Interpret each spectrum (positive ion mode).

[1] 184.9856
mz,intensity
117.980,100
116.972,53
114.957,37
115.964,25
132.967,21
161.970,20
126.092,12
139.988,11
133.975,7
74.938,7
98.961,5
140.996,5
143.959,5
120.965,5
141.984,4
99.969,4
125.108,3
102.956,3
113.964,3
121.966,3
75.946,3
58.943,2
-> Likely inorganic or metal-containing ion. (p = 0.80). tR 462 s.

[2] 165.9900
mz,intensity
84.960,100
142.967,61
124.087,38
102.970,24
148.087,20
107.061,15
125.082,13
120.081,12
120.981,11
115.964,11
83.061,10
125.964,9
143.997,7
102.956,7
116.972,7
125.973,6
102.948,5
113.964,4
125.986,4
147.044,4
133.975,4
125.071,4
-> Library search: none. No formula scored well. tR 463 s.

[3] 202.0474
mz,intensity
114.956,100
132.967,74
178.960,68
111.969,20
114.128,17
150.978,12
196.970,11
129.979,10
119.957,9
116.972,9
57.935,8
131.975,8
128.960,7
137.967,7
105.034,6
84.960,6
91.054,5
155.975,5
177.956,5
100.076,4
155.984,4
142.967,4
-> The ion is C9H9NNaO3+. Another ion of the same compound would help confirm this. Some main peaks are unassigned, so the spectrum may be mixed. tR 463 s.

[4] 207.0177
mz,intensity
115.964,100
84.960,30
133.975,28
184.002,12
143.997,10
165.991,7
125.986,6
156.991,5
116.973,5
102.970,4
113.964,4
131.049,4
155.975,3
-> Likely inorganic or metal-containing ion. (p = 0.80). tR 463 s.

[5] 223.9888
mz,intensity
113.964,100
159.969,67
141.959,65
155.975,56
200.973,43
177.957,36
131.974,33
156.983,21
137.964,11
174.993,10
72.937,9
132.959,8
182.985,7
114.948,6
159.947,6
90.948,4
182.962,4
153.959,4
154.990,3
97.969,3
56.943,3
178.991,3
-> Likely inorganic or metal-containing ion. (p = 0.80). tR 463 s.

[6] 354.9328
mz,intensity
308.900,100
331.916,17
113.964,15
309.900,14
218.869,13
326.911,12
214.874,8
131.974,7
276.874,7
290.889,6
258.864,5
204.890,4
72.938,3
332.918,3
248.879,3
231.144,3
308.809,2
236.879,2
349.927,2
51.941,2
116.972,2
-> Likely inorganic or metal-containing ion. (p = 0.80). tR 463 s.

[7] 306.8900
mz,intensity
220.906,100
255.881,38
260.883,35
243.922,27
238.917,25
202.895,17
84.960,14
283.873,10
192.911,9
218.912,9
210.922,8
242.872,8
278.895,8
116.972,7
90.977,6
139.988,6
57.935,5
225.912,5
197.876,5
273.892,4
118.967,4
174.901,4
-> Likely inorganic or metal-containing ion. (p = 0.80). tR 463 s.

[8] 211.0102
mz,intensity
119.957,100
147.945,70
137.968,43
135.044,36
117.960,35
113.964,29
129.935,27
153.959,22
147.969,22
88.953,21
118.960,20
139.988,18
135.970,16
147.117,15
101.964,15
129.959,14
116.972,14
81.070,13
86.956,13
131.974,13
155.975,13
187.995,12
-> Likely inorganic or metal-containing ion. (p = 0.80). tR 464 s.

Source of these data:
Species: Homo sapiens
Acquired on: Q Exactive
Preparation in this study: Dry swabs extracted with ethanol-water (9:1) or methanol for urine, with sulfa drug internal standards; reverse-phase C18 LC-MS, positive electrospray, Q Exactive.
Material: urine
Clinical group: healthy
Method: C18 positive ESI, Q Exactive
Extract: methanol
Project: Amerindians UrbanizationGradient
